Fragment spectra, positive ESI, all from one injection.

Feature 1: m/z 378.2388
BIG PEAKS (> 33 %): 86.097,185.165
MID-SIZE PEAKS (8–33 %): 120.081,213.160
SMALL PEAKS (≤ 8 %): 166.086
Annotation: [M+H]+ of C20H31N3O4; a weak lead is Ile-Val-Phe, CCC(C)C(N)C(=O)NC(C(=O)NC(Cc1ccccc1)C(=O)O)C(C)C or something close to it. Class: Polypeptides. Confidence 0.52. RT 4.8 min.
Candidates for C20H31N3O4 [M+H]+, with the chance of each: Ile-Val-Phe, CCC(C)C(N)C(=O)NC(C(=O)NC(Cc1ccccc1)C(=O)O)C(C)C: 13% | Leu-Val-Phe, CC(C)CC(N)C(=O)NC(C(=O)NC(Cc1ccccc1)C(=O)O)C(C)C: 10% | Val-Leu-Phe, CC(C)CC(NC(=O)C(N)C(C)C)C(=O)NC(Cc1ccccc1)C(=O)O: 7% | Val-Ile-Phe, CCC(C)C(NC(=O)C(N)C(C)C)C(=O)NC(Cc1ccccc1)C(=O)O: 6% | other: 64%

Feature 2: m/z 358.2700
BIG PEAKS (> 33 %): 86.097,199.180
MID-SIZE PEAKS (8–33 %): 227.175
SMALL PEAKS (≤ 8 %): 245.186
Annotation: Main product ions: 245.186 C12H25N2O3+, 227.175 C12H23N2O2+, 199.180 C11H23N2O+, 86.097 C5H12N+. Ion C18H36N3O4+, likely [M+H]+ of C18H35N3O4; structure open. Confidence 0.99. RT 4.8 min.
Candidates for C18H35N3O4 [M+H]+, with the chance of each: Leu-leu-leu, CC(C)CC(N)C(=O)NC(CC(C)C)C(=O)NC(CC(C)C)C(=O)O: 15% | Ile-Ile-Ile, CCC(C)C(N)C(=O)NC(C(=O)NC(C(=O)O)C(C)CC)C(C)CC: 4% | other: 81%

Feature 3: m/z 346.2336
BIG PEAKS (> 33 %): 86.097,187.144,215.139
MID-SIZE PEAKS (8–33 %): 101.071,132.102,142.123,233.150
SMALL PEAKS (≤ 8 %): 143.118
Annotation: Assigned ions: 187.144 C9H19N2O2+, 86.097 C5H12N+. [M+H]+ of C16H31N3O5; a weak lead is Thr-Leu-Ile, CCC(C)C(NC(=O)C(CC(C)C)NC(=O)C(N)C(C)O)C(=O)O or something close to it. Class: Polypeptides. Confidence 0.52. RT 4.2 min.
Candidates for C16H31N3O5 [M+H]+, with the chance of each: Thr-Ile-Ile, CCC(C)C(NC(=O)C(NC(=O)C(N)C(C)O)C(C)CC)C(=O)O: 13% | Thr-Ile-Leu, CCC(C)C(NC(=O)C(N)C(C)O)C(=O)NC(CC(C)C)C(=O)O: 7% | Thr-Leu-Ile, CCC(C)C(NC(=O)C(CC(C)C)NC(=O)C(N)C(C)O)C(=O)O: 5% | other: 75%

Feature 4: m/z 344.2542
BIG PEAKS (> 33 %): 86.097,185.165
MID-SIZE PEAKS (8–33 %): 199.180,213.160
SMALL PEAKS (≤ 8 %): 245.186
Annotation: Fragments: 245.186 C12H25N2O3+, 213.160 C11H21N2O2+, 199.180 C11H23N2O+, 185.165 C10H21N2O+, 86.097 C5H12N+. [M+H]+ of C17H33N3O4; a weak lead is Val-Leu-Ile, CCC(C)C(NC(=O)C(CC(C)C)NC(=O)C(N)C(C)C)C(=O)O or something close to it. Class: Polypeptides. Confidence 0.51. RT 4.4 min.

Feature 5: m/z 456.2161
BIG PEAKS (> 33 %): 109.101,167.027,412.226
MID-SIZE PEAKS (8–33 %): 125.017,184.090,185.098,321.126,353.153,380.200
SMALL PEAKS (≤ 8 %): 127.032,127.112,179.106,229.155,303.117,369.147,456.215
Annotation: Neutral losses: CO2 to 412.226. Small ions: 109.101 C8H13+. Tentative formulas, best first: C21H34N3O6S+, score 0.49. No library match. RT 4.2 min.

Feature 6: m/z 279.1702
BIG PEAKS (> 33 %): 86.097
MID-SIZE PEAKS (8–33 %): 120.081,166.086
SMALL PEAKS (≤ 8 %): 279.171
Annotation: [M+H]+ of C15H22N2O3; a weak lead is H-Leu-Phe-OH, CC(C)CC(N)C(=O)NC(Cc1ccccc1)C(=O)O or something close to it. Class: Carboxylic acids and derivatives. Confidence 0.53. RT 4.3 min.
Candidates for C15H22N2O3 [M+H]+, with the chance of each: H-Leu-Phe-OH, CC(C)CC(N)C(=O)NC(Cc1ccccc1)C(=O)O: 53% | H-Ile-Phe, CCC(C)C(N)C(=O)NC(Cc1ccccc1)C(=O)O: 6% | other: 41%

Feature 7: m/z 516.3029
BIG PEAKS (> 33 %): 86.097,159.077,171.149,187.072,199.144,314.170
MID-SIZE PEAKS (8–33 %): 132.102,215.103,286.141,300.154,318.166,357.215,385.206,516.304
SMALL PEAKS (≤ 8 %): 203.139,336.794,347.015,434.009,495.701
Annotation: Fragments: 199.144 C10H19N2O2+, 171.149 C9H19N2O+. Ion formula probably C23H42N5O8+. Confidence 0.75. RT 4.0 min.

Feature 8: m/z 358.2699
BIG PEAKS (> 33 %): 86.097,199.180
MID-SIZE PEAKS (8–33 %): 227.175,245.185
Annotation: Fragment formulas: 245.185 C12H25N2O3+, 227.175 C12H23N2O2+, 199.180 C11H23N2O+, 86.097 C5H12N+. Ion C18H36N3O4+, likely [M+H]+ of C18H35N3O4; structure open. Confidence 0.99. RT 5.2 min.
Candidates for C18H35N3O4 [M+H]+, with the chance of each: Leu-leu-leu, CC(C)CC(N)C(=O)NC(CC(C)C)C(=O)NC(CC(C)C)C(=O)O: 15% | Ile-Ile-Ile, CCC(C)C(N)C(=O)NC(C(=O)NC(C(=O)O)C(C)CC)C(C)CC: 4% | other: 81%

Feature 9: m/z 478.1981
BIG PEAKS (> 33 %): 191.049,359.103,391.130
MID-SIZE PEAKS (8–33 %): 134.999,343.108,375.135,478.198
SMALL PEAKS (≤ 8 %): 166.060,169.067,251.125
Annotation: Tentative formulas, best first: C21H33N3NaO6S+, score 0.13. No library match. RT 4.2 min.

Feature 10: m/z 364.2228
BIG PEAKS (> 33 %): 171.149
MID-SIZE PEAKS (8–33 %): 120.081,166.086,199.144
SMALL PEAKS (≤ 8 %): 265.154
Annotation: Main product ions: 199.144 C10H19N2O2+, 171.149 C9H19N2O+, 166.086 C9H12NO2+, 120.081 C8H10N+. [M+H]+ of C19H29N3O4; probably Val-Val-Phe, CC(C)C(N)C(=O)NC(C(=O)NC(Cc1ccccc1)C(=O)O)C(C)C or a near isomer. Class: Polypeptides. Confidence 0.75. RT 4.4 min.
Candidates for C19H29N3O4 [M+H]+, with the chance of each: Val-Val-Phe, CC(C)C(N)C(=O)NC(C(=O)NC(Cc1ccccc1)C(=O)O)C(C)C: 75% | other: 25%

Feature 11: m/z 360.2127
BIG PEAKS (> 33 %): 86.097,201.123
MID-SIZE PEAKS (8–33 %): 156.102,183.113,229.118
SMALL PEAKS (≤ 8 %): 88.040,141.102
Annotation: Main product ions: 229.118 C10H17N2O4+, 201.123 C9H17N2O3+, 183.113 C9H15N2O2+, 156.102 C8H14NO2+, 141.102 C7H13N2O+, 86.097 C5H12N+. [M+H]+ of C16H29N3O6; a weak lead is Asp-Leu-Ile, CCC(C)C(NC(=O)C(CC(C)C)NC(=O)C(N)CC(=O)O)C(=O)O or something close to it. Class: Polypeptides. Confidence 0.52. RT 4.2 min.
Candidates for C16H29N3O6 [M+H]+, with the chance of each: Asp-Ile-Ile, CCC(C)C(NC(=O)C(NC(=O)C(N)CC(=O)O)C(C)CC)C(=O)O: 11% | Asp-Leu-Ile, CCC(C)C(NC(=O)C(CC(C)C)NC(=O)C(N)CC(=O)O)C(=O)O: 8% | Asp-Leu-Leu, CC(C)CC(NC(=O)C(CC(C)C)NC(=O)C(N)CC(=O)O)C(=O)O: 7% | Asp-Ile-Leu, CCC(C)C(NC(=O)C(N)CC(=O)O)C(=O)NC(CC(C)C)C(=O)O: 7% | other: 67%

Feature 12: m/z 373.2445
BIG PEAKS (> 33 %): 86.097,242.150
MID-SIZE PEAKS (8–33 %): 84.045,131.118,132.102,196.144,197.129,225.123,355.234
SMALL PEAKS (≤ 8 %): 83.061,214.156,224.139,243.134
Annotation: Assigned ions: 242.150 C11H20N3O3+, 196.144 C10H18N3O+, 132.102 C6H14NO2+, 86.097 C5H12N+. [M+H]+ of C17H32N4O5; a weak lead is Gln-Leu-Ile, CCC(C)C(NC(=O)C(CC(C)C)NC(=O)C(N)CCC(N)=O)C(=O)O or something close to it. Class: Carboxylic acids and derivatives. Confidence 0.51. RT 4.2 min.

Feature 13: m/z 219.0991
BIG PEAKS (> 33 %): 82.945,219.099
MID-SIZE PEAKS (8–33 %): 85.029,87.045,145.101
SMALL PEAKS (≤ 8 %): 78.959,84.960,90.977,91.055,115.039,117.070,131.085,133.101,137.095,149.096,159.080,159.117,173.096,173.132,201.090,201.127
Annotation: Composition C11H16NaO3+; not identified further. This ion alone may not settle the call. RT 5.0 min.

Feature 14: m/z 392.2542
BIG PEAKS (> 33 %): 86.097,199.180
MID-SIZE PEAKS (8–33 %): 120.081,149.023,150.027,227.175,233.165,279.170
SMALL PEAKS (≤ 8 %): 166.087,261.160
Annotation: Main product ions: 233.165 C14H21N2O+, 199.180 C11H23N2O+, 120.081 C8H10N+, 86.097 C5H12N+. [M+H]+ of C21H33N3O4; a weak lead is Leu-Leu-Phe, CC(C)CC(N)C(=O)NC(CC(C)C)C(=O)NC(Cc1ccccc1)C(=O)O or something close to it. Class: Polypeptides. Confidence 0.52. RT 5.3 min.
Candidates for C21H33N3O4 [M+H]+, with the chance of each: Leu-Leu-Phe, CC(C)CC(N)C(=O)NC(CC(C)C)C(=O)NC(Cc1ccccc1)C(=O)O: 21% | Ile-Leu-Phe, CCC(C)C(N)C(=O)NC(CC(C)C)C(=O)NC(Cc1ccccc1)C(=O)O: 5% | Leu-Ile-Phe, CCC(C)C(NC(=O)C(N)CC(C)C)C(=O)NC(Cc1ccccc1)C(=O)O: 5% | Ile-Ile-Phe, CCC(C)C(N)C(=O)NC(C(=O)NC(Cc1ccccc1)C(=O)O)C(C)CC: 4% | other: 65%

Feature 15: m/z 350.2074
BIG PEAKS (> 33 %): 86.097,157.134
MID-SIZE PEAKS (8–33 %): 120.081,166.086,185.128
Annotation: Assigned ions: 185.128 C9H17N2O2+, 166.086 C9H12NO2+, 157.134 C8H17N2O+, 120.081 C8H10N+, 86.097 C5H12N+. [M+H]+ of C18H27N3O4; probably Ile-Ala-Phe, CCC(C)C(N)C(=O)NC(C)C(=O)NC(Cc1ccccc1)C(=O)O or a near isomer. Class: Polypeptides. Confidence 0.72. RT 4.6 min.
Candidates for C18H27N3O4 [M+H]+, with the chance of each: Ile-Ala-Phe, CCC(C)C(N)C(=O)NC(C)C(=O)NC(Cc1ccccc1)C(=O)O: 72% | Leu-Ala-Phe, CC(C)CC(N)C(=O)NC(C)C(=O)NC(Cc1ccccc1)C(=O)O: 6% | other: 22%

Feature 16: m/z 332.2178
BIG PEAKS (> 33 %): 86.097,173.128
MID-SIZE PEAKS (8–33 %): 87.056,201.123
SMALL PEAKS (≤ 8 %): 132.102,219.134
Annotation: Fragment formulas: 219.134 C9H19N2O4+, 201.123 C9H17N2O3+, 173.128 C8H17N2O2+, 132.102 C6H14NO2+, 87.056 C3H7N2O+, 86.097 C5H12N+. [M+H]+ of C15H29N3O5; a weak lead is Ser-Ile-Leu, CCC(C)C(NC(=O)C(N)CO)C(=O)NC(CC(C)C)C(=O)O or something close to it. Class: Carboxylic acids and derivatives. Confidence 0.51. RT 4.3 min.
Candidates for C15H29N3O5 [M+H]+, with the chance of each: Ser-Ile-Ile, CCC(C)C(NC(=O)C(NC(=O)C(N)CO)C(C)CC)C(=O)O: 16% | Ser-Ile-Leu, CCC(C)C(NC(=O)C(N)CO)C(=O)NC(CC(C)C)C(=O)O: 10% | Ser-Leu-Leu, CC(C)CC(NC(=O)C(CC(C)C)NC(=O)C(N)CO)C(=O)O: 4% | Ser-Leu-Ile, CCC(C)C(NC(=O)C(CC(C)C)NC(=O)C(N)CO)C(=O)O: 4% | other: 66%

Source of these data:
Source given for the study: environmental samples
MS platform: Q Exactive
Preparation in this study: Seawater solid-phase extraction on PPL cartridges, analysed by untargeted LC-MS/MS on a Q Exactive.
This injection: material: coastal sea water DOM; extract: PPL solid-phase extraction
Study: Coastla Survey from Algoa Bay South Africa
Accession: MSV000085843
